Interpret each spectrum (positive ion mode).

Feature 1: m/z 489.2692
m/z 70.0681,12 / 132.0816,16 C9H10N+ / 150.0907,25 C9H12NO+ / 178.0842,30 / 213.1219,100 C10H17N2O3+ / 339.1292,8 C14H19N4O6+ / 443.2207,6 C24H31N2O6+ / 471.1985,3 / 489.2750,3 C25H37N4O6+ (precursor)
Annotation: Likely formula C25H36N4O6 ([M+H]+, ion C25H37N4O6+). This scan alone may not settle the call. Retention 1145 s.
Chance of each structure for C25H36N4O6 [M+H]+: CC(C)C(NC(=O)C(O)C(N)Cc1ccccc1)C(=O)N1CCCC1C(=O)N1CCCC1C(=O)O: 0.13 | CCCC(NC(=O)C(O)C(N)Cc1ccccc1)C(=O)N1CCCC1C(=O)N1CCCC1C(=O)O: 0.05 | CNC(Cc1ccc(O)cc1)C(=O)NC(C(=O)N1CCCC1C(=O)N1CCCC1C(=O)O)C(C)C (in silico): 0.03 | CCC(C)C(NC(=O)C(N)Cc1ccc(O)cc1)C(=O)N1CCCC1C(=O)N1CCCC1C(=O)O: 0.03 | other: 0.76

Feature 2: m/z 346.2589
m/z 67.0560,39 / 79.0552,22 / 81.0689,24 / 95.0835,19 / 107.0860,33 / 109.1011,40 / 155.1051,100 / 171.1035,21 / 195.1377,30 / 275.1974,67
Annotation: Composition C18H36NO5+; not identified further. This scan alone may not settle the call. Retention 1146 s.

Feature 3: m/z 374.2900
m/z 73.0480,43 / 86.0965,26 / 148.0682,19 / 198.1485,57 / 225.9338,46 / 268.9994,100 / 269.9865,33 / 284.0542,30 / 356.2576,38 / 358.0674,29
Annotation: Small ions: 86.0965 C5H12N+. Possible markers: 86.0965 (leucine or isoleucine immonium). No formula scored well. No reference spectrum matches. Retention 1146 s.

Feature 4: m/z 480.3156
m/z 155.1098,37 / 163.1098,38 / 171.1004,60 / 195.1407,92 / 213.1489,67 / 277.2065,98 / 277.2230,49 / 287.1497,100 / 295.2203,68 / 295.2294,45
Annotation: No formula scored well. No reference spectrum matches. Retention 1146 s.

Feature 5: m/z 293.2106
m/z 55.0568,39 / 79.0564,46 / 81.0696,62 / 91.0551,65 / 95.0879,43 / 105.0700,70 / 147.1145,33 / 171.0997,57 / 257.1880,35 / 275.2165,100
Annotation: Composition C18H29O3+; not identified further. Some main peaks are unassigned, so the spectrum may be mixed. Retention 1147 s.

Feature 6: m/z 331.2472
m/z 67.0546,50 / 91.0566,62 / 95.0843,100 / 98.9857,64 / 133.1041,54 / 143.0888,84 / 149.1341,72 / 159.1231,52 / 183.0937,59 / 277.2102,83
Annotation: Best ion formula, uncertain: C18H35O5+. Some main peaks are unassigned, so the spectrum may be mixed. Retention 1153 s.

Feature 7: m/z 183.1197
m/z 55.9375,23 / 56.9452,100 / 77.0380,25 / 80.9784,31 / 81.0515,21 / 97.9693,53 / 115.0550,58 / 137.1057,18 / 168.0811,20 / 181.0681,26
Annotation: Best ion formula, uncertain: C10H16NO2+. The selected precursor is its M+1 isotope peak. Retention 1154 s.

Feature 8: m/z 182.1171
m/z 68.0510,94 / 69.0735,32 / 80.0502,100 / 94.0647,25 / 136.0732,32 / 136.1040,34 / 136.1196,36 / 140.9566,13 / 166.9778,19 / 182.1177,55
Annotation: Composition C10H16NO2+; not identified further. May be an in-source fragment. Some main peaks are unassigned, so the spectrum may be mixed. Retention 1155 s.

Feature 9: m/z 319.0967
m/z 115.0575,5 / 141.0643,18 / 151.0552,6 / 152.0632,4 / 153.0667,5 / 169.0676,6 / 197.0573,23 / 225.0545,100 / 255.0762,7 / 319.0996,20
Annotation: No formula scored well. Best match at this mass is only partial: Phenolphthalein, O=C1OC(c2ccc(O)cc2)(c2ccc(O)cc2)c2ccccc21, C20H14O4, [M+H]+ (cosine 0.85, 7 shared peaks). Retention 1158 s.

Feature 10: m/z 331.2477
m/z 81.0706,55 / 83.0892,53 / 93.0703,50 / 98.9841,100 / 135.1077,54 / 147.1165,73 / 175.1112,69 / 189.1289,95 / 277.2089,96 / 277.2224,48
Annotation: Best ion formula, uncertain: C18H35O5+. This scan alone may not settle the call. Some main peaks are unassigned, so the spectrum may be mixed. Retention 1158 s.

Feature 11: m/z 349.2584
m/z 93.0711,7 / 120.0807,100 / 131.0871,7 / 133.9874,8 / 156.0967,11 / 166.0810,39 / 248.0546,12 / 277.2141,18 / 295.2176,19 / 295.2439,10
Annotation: Small ions: 120.0807 C8H10N+, 93.0711 C7H9+. Possible markers: 120.0807 (phenylalanine immonium). No formula scored well. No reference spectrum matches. Retention 1158 s.

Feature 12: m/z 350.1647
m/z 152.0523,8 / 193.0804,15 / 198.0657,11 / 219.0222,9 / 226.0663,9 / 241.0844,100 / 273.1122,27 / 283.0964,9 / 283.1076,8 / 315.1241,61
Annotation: No formula scored well. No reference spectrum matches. Retention 1160 s.

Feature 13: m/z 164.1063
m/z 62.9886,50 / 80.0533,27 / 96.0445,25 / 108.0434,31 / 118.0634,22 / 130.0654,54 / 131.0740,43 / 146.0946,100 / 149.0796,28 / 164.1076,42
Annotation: Composition C10H14NO+; not identified further. May be an in-source fragment. Retention 1163 s.

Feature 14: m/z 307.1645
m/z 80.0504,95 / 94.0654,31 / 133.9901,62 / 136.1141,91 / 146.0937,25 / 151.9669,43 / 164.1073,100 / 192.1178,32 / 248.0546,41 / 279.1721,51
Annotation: Precursor loses CO to 279.1721. Small ions: 94.0654 C6H8N+, 80.0504 C5H6N+. No formula scored well. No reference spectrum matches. Retention 1165 s.

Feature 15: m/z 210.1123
m/z 68.0520,29 / 69.0714,22 / 80.0510,100 / 94.0656,25 C6H8N+ / 96.0452,16 C5H6NO+ / 108.0448,55 C6H6NO+ / 136.1135,50 C9H14N+ / 146.0972,22 C10H12N+ / 164.1066,32 C10H14NO+ / 182.1174,21 C10H16NO2+
Annotation: Likely formula C11H15NO3 ([M+H]+, ion C11H16NO3+). Retention 1166 s.
Chance of each structure for C11H15NO3 [M+H]+: 2-(2-formylpyrrol-1-yl)-4-methylpentanoic acid, CC(C)CC(C(=O)O)n1cccc1C=O: 0.24 | 2-(2-formylpyrrol-1-yl)-3-methylpentanoic acid, CCC(C)C(C(=O)O)n1cccc1C=O: 0.15 | 6-(5-formyl-1H-pyrrol-2-yl)hexanoic acid, O=Cc1ccc(CCCCCC(=O)O)[nH]1: 0.05 | other: 0.56

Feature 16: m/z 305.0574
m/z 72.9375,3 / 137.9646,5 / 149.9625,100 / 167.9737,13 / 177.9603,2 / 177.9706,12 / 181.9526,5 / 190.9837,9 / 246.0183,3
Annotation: Reads as inorganic or metal-containing ion. Retention 1166 s.

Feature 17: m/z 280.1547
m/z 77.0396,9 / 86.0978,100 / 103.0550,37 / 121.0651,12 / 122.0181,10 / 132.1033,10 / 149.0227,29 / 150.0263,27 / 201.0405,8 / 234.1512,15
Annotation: Best ion formula, uncertain: C15H22NO4+. Retention 1167 s.

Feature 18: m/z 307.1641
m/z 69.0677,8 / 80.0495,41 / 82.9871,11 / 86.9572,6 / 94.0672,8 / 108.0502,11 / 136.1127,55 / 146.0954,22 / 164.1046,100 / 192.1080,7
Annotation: Small ions: 136.1127 C9H14N+, 80.0495 C5H6N+. No formula scored well. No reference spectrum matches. Retention 1171 s.

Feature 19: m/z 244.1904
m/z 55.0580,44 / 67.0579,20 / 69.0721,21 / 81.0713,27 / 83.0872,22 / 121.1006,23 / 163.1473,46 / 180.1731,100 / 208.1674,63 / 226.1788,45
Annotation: Composition C13H26NO3+; not identified further. This ion alone may not settle the call. Retention 1172 s.

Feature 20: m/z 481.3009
m/z 70.0663,4 C4H8N+ / 86.0975,18 C5H12N+ / 144.1023,100 C7H14NO2+ / 155.0945,4 / 156.1155,4 / 196.1326,6 C11H18NO2+ / 197.1294,3 / 257.1790,3 / 296.2324,9 C16H30N3O2+ / 338.2112,4
Annotation: Best ion formula, uncertain: C24H41N4O6+. Retention 1172 s.

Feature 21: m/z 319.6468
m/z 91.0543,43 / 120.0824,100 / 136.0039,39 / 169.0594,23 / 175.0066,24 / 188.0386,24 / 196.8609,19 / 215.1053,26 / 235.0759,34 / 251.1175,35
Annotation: Small ions: 91.0543 C7H7+. Possible markers: 91.0543 (benzyl or tropylium). No formula scored well. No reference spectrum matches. Retention 1174 s.

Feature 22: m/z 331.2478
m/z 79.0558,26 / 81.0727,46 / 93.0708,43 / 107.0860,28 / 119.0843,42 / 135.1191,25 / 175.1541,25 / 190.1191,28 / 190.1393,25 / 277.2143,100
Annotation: Likely formula C18H34O5 ([M+H]+, ion C18H35O5+). Some main peaks are unassigned, so the spectrum may be mixed. Retention 1174 s.

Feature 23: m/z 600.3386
m/z 70.0665,16 / 86.0958,5 C5H12N+ / 197.1280,2 / 263.1394,100 C14H19N2O3+ / 376.2236,4 / 435.2560,3 / 600.3331,11 C31H46N5O7+ (precursor)
Annotation: Likely formula C31H45N5O7 ([M+H]+, ion C31H46N5O7+). Retention 1174 s.

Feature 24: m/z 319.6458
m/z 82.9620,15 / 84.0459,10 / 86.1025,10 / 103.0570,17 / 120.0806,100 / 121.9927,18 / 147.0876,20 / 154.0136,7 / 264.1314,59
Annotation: No formula scored well. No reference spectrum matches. Retention 1175 s.

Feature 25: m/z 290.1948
m/z 71.0522,11 / 97.0650,13 C6H9O+ / 97.1004,8 C7H13+ / 121.0639,5 C8H9O+ / 181.1164,29 / 195.1272,12 / 195.1396,9 C12H19O2+ / 213.1482,100 C12H21O3+ / 217.0310,6
Annotation: Best ion formula, uncertain: C14H28NO5+. Retention 1183 s.

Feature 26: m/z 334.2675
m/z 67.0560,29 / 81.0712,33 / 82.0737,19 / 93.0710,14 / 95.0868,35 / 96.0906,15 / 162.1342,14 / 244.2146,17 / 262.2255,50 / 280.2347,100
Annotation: Small ions: 95.0868 C7H11+, 93.0710 C7H9+, 81.0712 C6H9+. No formula scored well. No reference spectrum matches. Retention 1187 s.

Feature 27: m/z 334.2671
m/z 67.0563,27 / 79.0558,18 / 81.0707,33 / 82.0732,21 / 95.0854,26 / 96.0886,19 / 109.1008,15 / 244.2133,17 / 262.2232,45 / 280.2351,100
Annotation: Precursor loses 3 H2O to 280.2351. Small ions: 109.1008 C8H13+, 95.0854 C7H11+, 81.0707 C6H9+. No formula scored well. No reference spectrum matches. Retention 1190 s.

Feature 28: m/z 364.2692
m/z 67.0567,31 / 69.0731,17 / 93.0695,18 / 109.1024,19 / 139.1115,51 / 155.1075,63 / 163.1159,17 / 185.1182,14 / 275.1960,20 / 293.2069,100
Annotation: Likely formula C18H34O6 ([M+NH4]+, ion C18H38NO6+). Some main peaks are unassigned, so the spectrum may be mixed. Retention 1190 s.

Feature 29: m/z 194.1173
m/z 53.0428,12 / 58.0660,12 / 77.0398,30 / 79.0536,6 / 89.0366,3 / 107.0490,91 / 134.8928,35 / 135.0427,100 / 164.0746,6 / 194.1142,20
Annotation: Composition C11H16NO2+; not identified further. Retention 1196 s.

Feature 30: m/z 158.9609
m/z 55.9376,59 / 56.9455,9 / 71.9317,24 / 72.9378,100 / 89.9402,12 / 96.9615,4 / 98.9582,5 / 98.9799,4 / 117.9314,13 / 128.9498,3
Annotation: Reads as inorganic or metal-containing ion. Retention 1197 s.

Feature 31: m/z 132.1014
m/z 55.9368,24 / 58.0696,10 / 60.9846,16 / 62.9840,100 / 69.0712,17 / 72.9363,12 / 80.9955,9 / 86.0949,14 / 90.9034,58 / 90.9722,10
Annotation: Composition C6H14NO2+; not identified further. Some main peaks are unassigned, so the spectrum may be mixed. Retention 1198 s.

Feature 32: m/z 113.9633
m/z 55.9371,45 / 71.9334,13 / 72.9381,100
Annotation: Reads as inorganic or metal-containing ion. Retention 1199 s.

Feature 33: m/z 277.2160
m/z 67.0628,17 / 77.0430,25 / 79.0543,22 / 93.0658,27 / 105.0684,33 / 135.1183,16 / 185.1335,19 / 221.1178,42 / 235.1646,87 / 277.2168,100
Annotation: Likely formula C18H28O2 ([M+H]+, ion C18H29O2+). Some main peaks are unassigned, so the spectrum may be mixed. Retention 1199 s.

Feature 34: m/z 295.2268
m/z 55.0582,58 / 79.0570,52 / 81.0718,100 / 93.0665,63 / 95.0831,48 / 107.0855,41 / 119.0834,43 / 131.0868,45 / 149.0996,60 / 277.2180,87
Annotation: Composition C18H31O3+; not identified further. Some main peaks are unassigned, so the spectrum may be mixed. Retention 1199 s.

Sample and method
Source given for the study: vinegar
Acquired on: Agilent 5977B,  TripleTOF5600
Run details: material: commercial vinegar
Project: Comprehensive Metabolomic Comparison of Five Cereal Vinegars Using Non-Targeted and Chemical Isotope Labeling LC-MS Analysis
Keywords: GC-MS, LC-MS
